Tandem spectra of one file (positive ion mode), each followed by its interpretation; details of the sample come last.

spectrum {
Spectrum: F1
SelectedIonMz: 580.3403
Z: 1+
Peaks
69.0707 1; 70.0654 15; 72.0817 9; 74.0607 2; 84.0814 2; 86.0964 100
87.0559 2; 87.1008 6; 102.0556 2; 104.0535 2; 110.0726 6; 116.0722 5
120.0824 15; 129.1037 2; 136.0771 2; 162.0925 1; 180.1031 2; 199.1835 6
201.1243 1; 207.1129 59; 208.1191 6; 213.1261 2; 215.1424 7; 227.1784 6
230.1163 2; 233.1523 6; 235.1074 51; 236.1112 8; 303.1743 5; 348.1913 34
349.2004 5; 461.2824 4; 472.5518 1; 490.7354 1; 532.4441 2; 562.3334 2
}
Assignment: Small ions: 86.0964 C5H12N+, 72.0817 C4H10N+, 70.0654 C4H8N+. Often a marker: 86.0964 (leucine or isoleucine immonium); isomers are possible. Tentative formulas, best first: C30H50N3O6S+ (85% of fragment height). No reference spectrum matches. Retention 167 s.

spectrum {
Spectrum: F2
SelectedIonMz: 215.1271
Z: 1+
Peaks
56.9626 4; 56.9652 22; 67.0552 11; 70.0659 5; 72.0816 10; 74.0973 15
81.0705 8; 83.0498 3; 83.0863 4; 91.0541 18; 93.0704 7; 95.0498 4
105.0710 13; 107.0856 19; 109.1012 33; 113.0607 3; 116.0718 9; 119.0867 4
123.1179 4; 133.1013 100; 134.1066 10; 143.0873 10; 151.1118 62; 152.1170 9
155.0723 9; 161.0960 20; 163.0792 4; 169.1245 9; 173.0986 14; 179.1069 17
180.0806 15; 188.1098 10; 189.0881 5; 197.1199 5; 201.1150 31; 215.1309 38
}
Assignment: Ion C11H19O4+, likely [M+H]+ of C11H18O4; structure open. A better scan would help confirm this. (p = 0.88). Retention 166 s.
Fragment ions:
- 179.1069 = C11H15O2+
- 161.0960 = C11H13O+
- 151.1118 = C10H15O+
- 133.1013 = C10H13+
- 109.1012 = C8H13+
- 107.0856 = C8H11+
- 95.0498 = C6H7O+
- 93.0704 = C7H9+
- 91.0541 = C7H7+
- 81.0705 = C6H9+
- 67.0552 = C5H7+

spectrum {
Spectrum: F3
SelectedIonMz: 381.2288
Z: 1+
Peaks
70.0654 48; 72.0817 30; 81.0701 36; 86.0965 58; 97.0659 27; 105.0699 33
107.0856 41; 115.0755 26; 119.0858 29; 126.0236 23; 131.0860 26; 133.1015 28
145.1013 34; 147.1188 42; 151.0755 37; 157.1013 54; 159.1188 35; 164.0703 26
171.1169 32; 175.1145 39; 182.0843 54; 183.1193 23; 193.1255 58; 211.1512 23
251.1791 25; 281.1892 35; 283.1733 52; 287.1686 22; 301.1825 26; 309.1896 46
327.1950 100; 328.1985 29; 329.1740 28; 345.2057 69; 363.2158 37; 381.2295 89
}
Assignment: Small ions: 171.1169 C13H15+, 157.1013 C12H13+, 145.1013 C11H13+, 133.1015 C10H13+, 131.0860 C10H11+, 119.0858 C9H11+, 107.0856 C8H11+, 105.0699 C8H9+, 86.0965 C5H12N+, 81.0701 C6H9+, 72.0817 C4H10N+, 70.0654 C4H8N+. Often a marker: 86.0965 (leucine or isoleucine immonium), 70.0654 (proline immonium); isomers are possible. No formula scored well. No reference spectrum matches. Retention 165 s.

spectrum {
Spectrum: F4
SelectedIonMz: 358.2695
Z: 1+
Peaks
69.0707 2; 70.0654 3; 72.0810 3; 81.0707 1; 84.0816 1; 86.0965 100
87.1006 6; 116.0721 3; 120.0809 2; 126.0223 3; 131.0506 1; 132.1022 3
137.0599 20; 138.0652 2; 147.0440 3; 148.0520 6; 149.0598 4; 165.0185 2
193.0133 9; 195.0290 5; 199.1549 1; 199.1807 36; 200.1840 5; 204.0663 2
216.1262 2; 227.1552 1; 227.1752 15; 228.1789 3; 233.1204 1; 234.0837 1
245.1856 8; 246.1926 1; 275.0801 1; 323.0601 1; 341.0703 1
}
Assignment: Ion C18H36N3O4+, likely [M+H]+ of C18H35N3O4; structure open. (p = 0.95). Retention 160 s.
Ranked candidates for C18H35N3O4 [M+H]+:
- Leu-leu-leu, CC(C)CC(N)C(=O)NC(CC(C)C)C(=O)NC(CC(C)C)C(=O)O, p=0.15
- Ile-Ile-Ile, CCC(C)C(N)C(=O)NC(C(=O)NC(C(=O)O)C(C)CC)C(C)CC, p=0.04
- other, p=0.81
Fragment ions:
- 245.1856 = C12H25N2O3+
- 227.1752 = C12H23N2O2+
- 199.1807 = C11H23N2O+
- 137.0599 = C8H9O2+
- 86.0965 = C5H12N+

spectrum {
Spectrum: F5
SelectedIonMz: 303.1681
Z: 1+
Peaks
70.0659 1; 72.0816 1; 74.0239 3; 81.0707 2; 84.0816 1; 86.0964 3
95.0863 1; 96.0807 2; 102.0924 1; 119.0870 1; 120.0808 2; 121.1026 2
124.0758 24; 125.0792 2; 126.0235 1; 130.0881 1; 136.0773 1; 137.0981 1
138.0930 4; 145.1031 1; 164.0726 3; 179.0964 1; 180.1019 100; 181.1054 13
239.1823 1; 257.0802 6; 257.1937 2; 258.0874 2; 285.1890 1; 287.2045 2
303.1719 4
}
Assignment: Ion C17H23N2O3+, likely [M+H]+ of C17H22N2O3; structure open. (p = 0.72). Retention 161 s.
Fragment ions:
- 303.1719 = C17H23N2O3+ precursor
- 180.1019 = C10H14NO2+
- 124.0758 = C7H10NO+

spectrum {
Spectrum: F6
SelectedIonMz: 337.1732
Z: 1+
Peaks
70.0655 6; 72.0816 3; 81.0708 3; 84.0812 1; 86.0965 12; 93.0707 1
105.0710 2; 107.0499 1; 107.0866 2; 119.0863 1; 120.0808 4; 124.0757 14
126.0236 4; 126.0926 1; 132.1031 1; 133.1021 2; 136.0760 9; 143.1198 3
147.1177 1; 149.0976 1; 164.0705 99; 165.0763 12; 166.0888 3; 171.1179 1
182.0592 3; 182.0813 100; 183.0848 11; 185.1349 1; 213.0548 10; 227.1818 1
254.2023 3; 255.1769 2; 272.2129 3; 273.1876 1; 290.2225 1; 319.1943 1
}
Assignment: Best ion formula, uncertain: C17H25N2O5+. A better scan would help confirm this. (p = 0.66). Retention 163 s.
Fragment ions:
- 182.0813 = C9H12NO3+
- 164.0705 = C9H10NO2+
- 136.0760 = C8H10NO+
- 124.0757 = C7H10NO+
- 120.0808 = C8H10N+
- 86.0965 = C5H12N+
- 70.0655 = C4H8N+

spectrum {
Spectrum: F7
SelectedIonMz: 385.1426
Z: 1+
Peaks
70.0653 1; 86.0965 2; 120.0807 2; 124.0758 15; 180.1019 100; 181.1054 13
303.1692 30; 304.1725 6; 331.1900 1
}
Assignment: Tentative formulas, best first: C17H25N2O6S+ (88% of fragment height). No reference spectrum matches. Retention 164 s.

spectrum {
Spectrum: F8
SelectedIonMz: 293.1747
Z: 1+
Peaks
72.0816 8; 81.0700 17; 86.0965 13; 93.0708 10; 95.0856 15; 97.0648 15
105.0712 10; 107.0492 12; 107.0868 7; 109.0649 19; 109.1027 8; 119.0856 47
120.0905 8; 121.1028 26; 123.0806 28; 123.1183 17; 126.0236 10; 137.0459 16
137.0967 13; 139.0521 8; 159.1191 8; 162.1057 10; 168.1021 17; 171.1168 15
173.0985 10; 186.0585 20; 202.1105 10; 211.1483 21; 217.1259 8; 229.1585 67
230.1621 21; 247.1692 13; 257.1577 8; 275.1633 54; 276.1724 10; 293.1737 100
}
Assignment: Precursor loses H2O to 275.1633, CH2O2 to 247.1692, CH2O2 + H2O to 229.1585, C3H9NO2 to 202.1105. Small ions: 171.1168 C13H15+, 137.0967 C9H13O+, 119.0856 C9H11+, 95.0856 C7H11+, 93.0708 C7H9+, 86.0965 C5H12N+, 81.0700 C6H9+, 72.0816 C4H10N+. Often a marker: 86.0965 (leucine or isoleucine immonium); isomers are possible. No formula scored well. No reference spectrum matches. Retention 163 s.

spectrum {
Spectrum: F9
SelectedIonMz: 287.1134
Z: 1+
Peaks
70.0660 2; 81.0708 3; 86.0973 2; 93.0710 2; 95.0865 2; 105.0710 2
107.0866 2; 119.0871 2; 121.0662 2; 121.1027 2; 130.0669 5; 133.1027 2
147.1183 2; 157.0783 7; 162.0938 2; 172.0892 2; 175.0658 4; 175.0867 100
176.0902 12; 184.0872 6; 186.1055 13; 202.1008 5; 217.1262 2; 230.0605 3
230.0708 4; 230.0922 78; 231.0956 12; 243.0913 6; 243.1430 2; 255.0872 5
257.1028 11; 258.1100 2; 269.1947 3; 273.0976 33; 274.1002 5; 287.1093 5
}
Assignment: Best ion formula, uncertain: C14H15N4O3+. (p = 0.88). Retention 165 s.
Fragment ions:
- 273.0976 = C13H13N4O3+
- 257.1028 = C13H13N4O2+
- 255.0872 = C13H11N4O2+
- 230.0922 = C12H12N3O2+
- 184.0872 = C11H10N3+
- 175.0867 = C10H11N2O+

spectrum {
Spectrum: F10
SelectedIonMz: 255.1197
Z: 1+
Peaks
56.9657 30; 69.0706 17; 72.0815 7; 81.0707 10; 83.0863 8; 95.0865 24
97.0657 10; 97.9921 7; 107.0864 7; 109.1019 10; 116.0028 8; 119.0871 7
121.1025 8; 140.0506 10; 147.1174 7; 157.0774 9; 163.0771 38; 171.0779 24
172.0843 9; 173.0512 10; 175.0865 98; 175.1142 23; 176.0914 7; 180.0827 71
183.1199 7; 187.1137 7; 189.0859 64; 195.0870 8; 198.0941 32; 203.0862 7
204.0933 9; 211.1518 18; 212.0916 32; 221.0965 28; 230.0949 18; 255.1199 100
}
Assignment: Best ion formula, uncertain: C11H20NaO5+. This ion alone may not settle the call. Some main peaks are unassigned, so the spectrum may be mixed. Retention 166 s.

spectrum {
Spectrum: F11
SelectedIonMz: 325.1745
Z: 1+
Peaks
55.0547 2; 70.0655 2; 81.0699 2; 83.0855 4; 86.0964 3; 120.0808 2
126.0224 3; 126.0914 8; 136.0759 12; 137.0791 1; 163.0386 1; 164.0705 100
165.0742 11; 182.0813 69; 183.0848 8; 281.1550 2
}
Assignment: Best ion formula, uncertain: C16H25N2O5+. This spectrum alone may not be enough to confirm it. (p = 0.61). Retention 159 s.
Fragment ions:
- 182.0813 = C9H12NO3+
- 164.0705 = C9H10NO2+
- 136.0759 = C8H10NO+
- 126.0914 = C7H12NO+

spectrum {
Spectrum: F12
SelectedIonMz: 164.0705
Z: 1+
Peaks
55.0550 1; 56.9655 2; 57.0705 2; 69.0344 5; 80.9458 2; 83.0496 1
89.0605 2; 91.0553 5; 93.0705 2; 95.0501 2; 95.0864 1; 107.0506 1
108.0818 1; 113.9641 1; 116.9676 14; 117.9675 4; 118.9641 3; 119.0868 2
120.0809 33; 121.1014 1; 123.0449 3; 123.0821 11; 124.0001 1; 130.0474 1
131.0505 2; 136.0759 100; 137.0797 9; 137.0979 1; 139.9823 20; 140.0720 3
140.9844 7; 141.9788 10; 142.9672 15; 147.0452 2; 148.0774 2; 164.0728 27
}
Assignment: [M+H-H2O]+ of C9H11NO3; a weak lead is Tyrosine, NC(Cc1ccc(O)cc1)C(=O)O or something close to it. (p = 0.57). Retention 160 s.
Ranked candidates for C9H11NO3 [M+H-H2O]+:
- Tyrosine, NC(Cc1ccc(O)cc1)C(=O)O, p=0.07
- 3-Hydroxyphenylalanine, NC(Cc1cccc(O)c1)C(=O)O, p=0.03
- other, p=0.90
Fragment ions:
- 136.0759 = C8H10NO+
- 120.0809 = C8H10N+
- 91.0553 = C7H7+
- 69.0344 = C4H5O+

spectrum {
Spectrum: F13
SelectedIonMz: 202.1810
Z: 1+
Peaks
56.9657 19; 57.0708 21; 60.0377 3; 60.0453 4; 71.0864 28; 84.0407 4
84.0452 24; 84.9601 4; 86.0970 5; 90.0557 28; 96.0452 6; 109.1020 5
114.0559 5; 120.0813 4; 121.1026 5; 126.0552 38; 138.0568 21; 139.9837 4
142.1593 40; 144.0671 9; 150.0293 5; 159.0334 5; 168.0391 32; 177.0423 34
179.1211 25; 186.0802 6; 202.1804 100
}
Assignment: Ion C11H24NO2+, likely [M+H]+ of C11H23NO2; structure open. Retention 164 s.

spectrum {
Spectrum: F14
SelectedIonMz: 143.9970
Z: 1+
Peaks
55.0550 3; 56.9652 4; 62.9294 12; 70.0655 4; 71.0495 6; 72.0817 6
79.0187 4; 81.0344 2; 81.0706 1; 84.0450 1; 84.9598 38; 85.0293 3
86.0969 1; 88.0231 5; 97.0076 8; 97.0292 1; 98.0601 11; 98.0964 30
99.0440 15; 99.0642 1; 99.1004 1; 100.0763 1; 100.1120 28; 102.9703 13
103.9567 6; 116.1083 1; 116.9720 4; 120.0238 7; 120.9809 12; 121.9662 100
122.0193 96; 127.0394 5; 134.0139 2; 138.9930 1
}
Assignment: Reads as inorganic or metal-containing ion. A better scan would help confirm this. (p = 0.77). Retention 165 s.

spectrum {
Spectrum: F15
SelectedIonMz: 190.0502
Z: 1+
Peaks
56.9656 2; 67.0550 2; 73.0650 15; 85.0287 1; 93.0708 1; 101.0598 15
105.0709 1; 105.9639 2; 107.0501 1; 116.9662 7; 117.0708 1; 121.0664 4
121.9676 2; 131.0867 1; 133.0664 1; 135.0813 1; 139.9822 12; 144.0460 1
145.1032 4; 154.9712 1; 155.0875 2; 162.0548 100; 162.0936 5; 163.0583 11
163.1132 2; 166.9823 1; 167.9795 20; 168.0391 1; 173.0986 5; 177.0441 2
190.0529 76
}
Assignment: Precursor loses CO to 162.0548. Tentative formulas, best first: C10H8NO3+ (22% of fragment height). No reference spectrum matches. Retention 164 s.

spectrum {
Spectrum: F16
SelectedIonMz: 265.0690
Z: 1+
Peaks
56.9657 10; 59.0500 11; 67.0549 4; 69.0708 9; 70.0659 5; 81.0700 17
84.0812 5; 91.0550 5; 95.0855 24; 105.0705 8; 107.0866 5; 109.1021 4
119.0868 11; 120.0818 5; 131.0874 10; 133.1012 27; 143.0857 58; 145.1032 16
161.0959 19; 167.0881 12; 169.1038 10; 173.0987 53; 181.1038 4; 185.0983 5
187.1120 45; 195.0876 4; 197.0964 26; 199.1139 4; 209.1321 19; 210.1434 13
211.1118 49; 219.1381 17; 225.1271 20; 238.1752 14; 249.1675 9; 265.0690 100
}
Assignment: Best ion formula, uncertain: C12H10N4NaO2+. This ion alone may not settle the call. Some main peaks are unassigned, so the spectrum may be mixed. Retention 167 s.

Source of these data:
Species: Mus musculus
Acquired on: Q-Exactive
Study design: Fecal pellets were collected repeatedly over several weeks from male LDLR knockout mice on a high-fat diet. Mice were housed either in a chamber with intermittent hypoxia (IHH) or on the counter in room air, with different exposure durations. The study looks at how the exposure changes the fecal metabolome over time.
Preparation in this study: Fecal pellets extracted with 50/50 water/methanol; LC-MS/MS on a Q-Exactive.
Time: collection 8
Cage: 2
Extract: 50/50 water/methanol
Treatment: intermittent hypoxia (IHH)
Setting: In chamber
Medium: high-fat diet
Material: feces
Genotype: LDLR knockout
Latitude and longitude as deposited: 32.84 N, 117.26 W
Dose: 8 weeks
Study: Mouse Fecal Metabolites
Keywords: Mouse, Fecal, Feces
